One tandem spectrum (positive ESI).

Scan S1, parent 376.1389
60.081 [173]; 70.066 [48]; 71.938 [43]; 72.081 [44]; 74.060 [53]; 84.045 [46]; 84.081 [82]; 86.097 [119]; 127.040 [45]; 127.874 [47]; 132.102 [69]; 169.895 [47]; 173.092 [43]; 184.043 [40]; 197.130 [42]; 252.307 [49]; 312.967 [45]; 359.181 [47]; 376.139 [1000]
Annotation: Small ions: 173.092 C7H13N2O3+, 132.102 C6H14NO2+, 127.040 C6H7O3+, 86.097 C5H12N+, 84.081 C5H10N+, 84.045 C4H6NO+, 74.060 C3H8NO+, 72.081 C4H10N+, 70.066 C4H8N+, 60.081 C3H10N+. Often a marker: 86.097 (leucine or isoleucine immonium), 84.081 (lysine or pipecolate immonium), 84.045 (glutamate or glutamine fragment); isomers are possible. Formula: undetermined. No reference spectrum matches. RT = 0.8 min

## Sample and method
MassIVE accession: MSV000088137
